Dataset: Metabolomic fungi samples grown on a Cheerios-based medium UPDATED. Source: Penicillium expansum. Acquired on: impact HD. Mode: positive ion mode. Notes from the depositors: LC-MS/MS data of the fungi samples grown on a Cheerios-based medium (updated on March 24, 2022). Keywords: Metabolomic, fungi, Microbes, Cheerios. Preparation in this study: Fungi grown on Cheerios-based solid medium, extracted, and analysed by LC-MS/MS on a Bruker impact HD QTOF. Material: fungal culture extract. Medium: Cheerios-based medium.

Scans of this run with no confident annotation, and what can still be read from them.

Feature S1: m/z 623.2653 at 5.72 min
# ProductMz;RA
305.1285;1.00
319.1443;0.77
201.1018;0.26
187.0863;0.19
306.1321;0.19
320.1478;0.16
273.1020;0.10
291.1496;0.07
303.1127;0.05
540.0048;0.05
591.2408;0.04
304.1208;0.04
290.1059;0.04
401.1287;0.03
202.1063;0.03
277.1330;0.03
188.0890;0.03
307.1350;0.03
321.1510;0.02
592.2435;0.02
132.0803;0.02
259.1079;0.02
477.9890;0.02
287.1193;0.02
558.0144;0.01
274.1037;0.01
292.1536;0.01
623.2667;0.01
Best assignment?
Ranked ion formulas (unconfirmed): C26H43N2O15+ (91% of fragment height).

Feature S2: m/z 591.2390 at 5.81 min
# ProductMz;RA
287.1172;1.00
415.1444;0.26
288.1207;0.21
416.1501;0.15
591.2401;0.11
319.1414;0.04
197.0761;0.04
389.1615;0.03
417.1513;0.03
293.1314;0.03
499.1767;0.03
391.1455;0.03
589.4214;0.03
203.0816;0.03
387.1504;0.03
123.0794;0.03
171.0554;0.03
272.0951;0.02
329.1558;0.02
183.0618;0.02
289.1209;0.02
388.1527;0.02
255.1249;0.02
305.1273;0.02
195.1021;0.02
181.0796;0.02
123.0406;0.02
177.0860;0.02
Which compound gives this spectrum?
Ion formula probably C38H31N4O3+. This ion alone may not settle the call. Confidence 0.54.
Peak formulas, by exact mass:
- 287.1172 C19H15N2O+
- 319.1414 C20H19N2O2+
- 416.1501 C28H20N2O2+•
- 591.2401 C38H31N4O3+ (precursor)

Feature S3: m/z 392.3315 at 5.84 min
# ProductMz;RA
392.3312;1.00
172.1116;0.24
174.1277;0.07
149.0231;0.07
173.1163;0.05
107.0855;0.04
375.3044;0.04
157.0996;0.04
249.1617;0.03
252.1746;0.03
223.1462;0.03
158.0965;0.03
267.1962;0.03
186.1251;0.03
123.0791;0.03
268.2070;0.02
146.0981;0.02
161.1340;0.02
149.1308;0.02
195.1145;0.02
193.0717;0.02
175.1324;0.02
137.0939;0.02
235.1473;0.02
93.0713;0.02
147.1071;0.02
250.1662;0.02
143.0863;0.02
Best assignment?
Ranked ion formulas (unconfirmed): C28H42N+ (52% of fragment height). Assuming C28H42N+: assigned ions: 375.3044 C28H39+, 252.1746 C18H22N+, 249.1617 C19H21+, 235.1473 C18H19+, 223.1462 C17H19+, 174.1277 C12H16N+, 172.1116 C12H14N+, 158.0965 C11H12N+, 157.0996 C12H13+, 107.0855 C8H11+. Precursor loses NH3 to 375.3044.

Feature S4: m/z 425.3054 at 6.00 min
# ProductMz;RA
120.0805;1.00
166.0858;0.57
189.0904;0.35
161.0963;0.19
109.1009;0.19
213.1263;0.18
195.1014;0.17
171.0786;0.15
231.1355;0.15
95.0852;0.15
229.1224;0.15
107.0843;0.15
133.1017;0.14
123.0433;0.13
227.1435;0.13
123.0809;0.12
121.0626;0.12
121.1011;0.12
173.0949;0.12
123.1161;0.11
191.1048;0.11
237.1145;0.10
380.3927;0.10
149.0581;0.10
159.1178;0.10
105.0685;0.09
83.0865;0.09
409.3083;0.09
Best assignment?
By mass alone: 123.1161 C9H15+, 121.1011 C9H13+, 120.0805 C8H10N+, 109.1009 C8H13+, 107.0843 C8H11+, 95.0852 C7H11+.

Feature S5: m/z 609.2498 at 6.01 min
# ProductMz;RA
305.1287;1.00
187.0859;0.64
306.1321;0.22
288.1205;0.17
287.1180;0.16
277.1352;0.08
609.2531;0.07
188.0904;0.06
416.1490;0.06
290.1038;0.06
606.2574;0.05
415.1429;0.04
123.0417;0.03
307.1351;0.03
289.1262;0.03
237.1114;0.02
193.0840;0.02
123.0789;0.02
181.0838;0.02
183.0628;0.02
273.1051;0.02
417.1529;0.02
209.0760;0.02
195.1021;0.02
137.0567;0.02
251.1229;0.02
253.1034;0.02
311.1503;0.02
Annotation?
Ion formula probably C38H33N4O4+. Confidence 0.81.
Peak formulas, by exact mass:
- 187.0859 C11H11N2O+
- 287.1180 C19H15N2O+
- 305.1287 C19H17N2O2+
- 609.2531 C38H33N4O4+ (precursor)

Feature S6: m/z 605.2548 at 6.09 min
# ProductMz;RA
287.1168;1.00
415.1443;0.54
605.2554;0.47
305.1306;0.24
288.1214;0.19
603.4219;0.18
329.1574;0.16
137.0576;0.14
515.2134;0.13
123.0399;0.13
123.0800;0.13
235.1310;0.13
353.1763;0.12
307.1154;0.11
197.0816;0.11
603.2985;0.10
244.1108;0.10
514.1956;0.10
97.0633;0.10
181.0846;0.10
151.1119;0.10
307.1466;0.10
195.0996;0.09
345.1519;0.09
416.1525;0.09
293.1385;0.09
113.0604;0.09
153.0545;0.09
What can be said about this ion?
By mass alone: 153.0545 C8H9O3+, 151.1119 C10H15O+, 123.0800 C8H11O+.

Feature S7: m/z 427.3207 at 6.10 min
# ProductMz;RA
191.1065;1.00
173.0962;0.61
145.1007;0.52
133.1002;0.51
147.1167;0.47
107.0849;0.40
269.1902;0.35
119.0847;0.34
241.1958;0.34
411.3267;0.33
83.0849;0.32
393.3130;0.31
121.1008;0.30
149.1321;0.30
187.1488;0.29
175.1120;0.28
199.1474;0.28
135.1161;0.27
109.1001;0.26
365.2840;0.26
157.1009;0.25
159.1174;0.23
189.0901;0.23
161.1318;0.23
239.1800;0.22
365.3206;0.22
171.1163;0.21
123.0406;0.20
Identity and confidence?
Ion formula probably C28H43O3+. Confidence 0.77.
Peak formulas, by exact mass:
- 83.0849 C6H11+
- 107.0849 C8H11+
- 109.1001 C8H13+
- 119.0847 C9H11+
- 121.1008 C9H13+
- 133.1002 C10H13+
- 135.1161 C10H15+
- 145.1007 C11H13+
- 147.1167 C11H15+
- 149.1321 C11H17+
- 157.1009 C12H13+
- 161.1318 C12H17+
- 171.1163 C13H15+
- 173.0962 C12H13O+
- 175.1120 C12H15O+
- 189.0901 C12H13O2+
- 191.1065 C12H15O2+
- 199.1474 C15H19+
- 269.1902 C19H25O+
- 365.2840 C26H37O+
- 365.3206 C27H41+

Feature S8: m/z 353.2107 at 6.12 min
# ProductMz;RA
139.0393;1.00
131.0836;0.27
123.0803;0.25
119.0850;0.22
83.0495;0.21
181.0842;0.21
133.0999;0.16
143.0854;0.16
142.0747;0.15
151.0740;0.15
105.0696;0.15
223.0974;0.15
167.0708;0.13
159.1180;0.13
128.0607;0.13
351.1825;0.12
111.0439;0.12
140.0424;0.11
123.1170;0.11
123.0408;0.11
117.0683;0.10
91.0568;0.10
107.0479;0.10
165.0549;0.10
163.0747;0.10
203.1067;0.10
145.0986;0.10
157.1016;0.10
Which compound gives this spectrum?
Ion formula probably C23H29O3+. Confidence 0.80.
Peak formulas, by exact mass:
- 83.0495 C5H7O+
- 105.0696 C8H9+
- 107.0479 C7H7O+
- 111.0439 C6H7O2+
- 119.0850 C9H11+
- 123.0803 C8H11O+
- 123.1170 C9H15+
- 128.0607 C10H8+•
- 133.0999 C10H13+
- 139.0393 C7H7O3+
- 143.0854 C11H11+
- 151.0740 C9H11O2+
- 163.0747 C10H11O2+
- 165.0549 C9H9O3+
- 203.1067 C13H15O2+
Chance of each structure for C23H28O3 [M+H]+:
- 6% Citreomontanin, CC=C(C)C=C(C)C=C(C)C=CC=CC=Cc1oc(=O)cc(OC)c1C
- 4% Citreoviripyrone A, COc1cc(=O)oc(C=CC=CC2C(C)C3(C)C=C(C)C=C(C)C23)c1C
- 90% something else

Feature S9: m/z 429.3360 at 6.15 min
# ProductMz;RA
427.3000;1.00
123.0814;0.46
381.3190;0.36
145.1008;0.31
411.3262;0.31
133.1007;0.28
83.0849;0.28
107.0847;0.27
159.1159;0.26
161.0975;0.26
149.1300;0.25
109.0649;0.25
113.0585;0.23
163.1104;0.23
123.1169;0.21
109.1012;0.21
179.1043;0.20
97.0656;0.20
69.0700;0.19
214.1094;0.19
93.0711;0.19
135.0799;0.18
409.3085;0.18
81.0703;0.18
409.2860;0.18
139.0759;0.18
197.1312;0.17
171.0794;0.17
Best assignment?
The ion is C28H45O3+.

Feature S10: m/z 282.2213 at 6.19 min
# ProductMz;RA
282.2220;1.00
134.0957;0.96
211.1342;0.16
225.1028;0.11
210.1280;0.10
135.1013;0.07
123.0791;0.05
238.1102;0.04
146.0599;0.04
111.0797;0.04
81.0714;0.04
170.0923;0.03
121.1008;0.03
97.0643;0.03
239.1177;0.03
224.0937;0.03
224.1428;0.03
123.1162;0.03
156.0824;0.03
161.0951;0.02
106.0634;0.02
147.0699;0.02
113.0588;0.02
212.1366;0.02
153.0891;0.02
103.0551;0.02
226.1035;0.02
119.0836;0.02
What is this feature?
The ion is C20H28N+. A better scan would help confirm this. Confidence 0.98.
Peak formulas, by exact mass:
- 134.0957 C9H12N+
- 210.1280 C15H16N+
- 211.1342 C15H17N+•
- 282.2220 C20H28N+ (precursor)
Chance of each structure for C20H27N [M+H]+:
- 24% N-phenyl-4-(2,4,4-trimethylpentan-2-yl)aniline, CC(C)(C)CC(C)(C)c1ccc(Nc2ccccc2)cc1
- 76% something else

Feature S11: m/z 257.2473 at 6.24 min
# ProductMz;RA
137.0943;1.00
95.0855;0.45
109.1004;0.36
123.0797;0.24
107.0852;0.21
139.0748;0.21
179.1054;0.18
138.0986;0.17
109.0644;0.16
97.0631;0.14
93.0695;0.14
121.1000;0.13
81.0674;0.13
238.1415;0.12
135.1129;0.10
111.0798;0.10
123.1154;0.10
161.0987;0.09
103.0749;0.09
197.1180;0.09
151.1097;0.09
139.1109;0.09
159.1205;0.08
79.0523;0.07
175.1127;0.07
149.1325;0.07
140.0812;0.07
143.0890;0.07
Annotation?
Ion C16H33O2+, likely [M+H]+ of C16H32O2; structure open.

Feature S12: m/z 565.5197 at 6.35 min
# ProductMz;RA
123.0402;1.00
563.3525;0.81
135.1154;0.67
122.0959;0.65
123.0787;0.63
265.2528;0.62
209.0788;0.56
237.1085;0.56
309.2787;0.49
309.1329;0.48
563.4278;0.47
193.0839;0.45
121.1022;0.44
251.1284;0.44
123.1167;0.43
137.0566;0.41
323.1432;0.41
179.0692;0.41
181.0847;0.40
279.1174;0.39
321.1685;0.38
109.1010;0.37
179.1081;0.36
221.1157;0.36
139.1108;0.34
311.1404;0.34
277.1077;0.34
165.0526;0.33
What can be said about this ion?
The ion is C36H69O4+. A better scan would help confirm this. Much of the strong signal is not assigned to this ion.

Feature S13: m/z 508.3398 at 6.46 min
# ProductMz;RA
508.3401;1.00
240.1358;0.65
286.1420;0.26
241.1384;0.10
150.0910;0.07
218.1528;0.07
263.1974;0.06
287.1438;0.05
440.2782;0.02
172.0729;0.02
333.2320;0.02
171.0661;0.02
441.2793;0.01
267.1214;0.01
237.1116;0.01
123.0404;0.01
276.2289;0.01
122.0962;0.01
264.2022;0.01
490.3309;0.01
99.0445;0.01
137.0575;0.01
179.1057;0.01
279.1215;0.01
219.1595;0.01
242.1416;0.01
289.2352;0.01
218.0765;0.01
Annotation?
Tentatively Melearoride A, CCCCCC1CCC(C)CCCCC(=O)N(C)C(Cc2ccc(OCC=C(C)C)cc2)C(=O)O1 (C30H47NO4, [M+Na]+). This ion alone may not settle the call. Confidence 0.62.
Peak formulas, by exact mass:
- 150.0910 C9H12NO+
- 218.1528 C14H20NO+
- 240.1358 C14H19NNaO+
- 263.1974 C15H28NaO2+
- 286.1420 C17H20NO3+

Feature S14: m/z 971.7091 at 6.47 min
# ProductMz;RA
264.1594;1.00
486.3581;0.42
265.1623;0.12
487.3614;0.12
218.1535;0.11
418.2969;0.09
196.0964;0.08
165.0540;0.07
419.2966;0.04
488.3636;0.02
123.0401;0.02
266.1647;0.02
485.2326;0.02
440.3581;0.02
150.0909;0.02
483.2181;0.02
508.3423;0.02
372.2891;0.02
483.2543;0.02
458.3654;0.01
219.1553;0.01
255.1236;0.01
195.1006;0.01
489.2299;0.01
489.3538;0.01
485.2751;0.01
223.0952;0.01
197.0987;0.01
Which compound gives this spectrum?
Tentatively Melearoride A, CCCCCC1CCC(C)CCCCC(=O)N(C)C(Cc2ccc(OCC=C(C)C)cc2)C(=O)O1 (C30H47NO4, [2M+H]+). This ion alone may not settle the call. Confidence 0.52.
Peak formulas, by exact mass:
- 165.0540 C9H9O3+
- 196.0964 C10H14NO3+
- 218.1535 C14H20NO+
- 264.1594 C15H22NO3+

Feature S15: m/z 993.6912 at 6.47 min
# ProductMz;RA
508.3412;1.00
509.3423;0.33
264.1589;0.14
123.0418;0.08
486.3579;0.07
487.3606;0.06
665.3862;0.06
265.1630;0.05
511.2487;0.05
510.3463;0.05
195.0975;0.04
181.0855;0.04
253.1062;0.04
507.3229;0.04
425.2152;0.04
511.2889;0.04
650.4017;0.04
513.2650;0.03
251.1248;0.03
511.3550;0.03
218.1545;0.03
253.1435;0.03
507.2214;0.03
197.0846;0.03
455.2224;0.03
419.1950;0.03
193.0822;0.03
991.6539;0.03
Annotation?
Ion formula probably C60H94N2NaO8+. This ion alone may not settle the call. Confidence 0.65.
Peak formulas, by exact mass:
- 123.0418 C5H8NaO2+
- 181.0855 C10H13O3+
- 253.1062 C13H17O5+
- 264.1589 C15H22NO3+
- 486.3579 C30H48NO4+
- 508.3412 C32H46NO4+
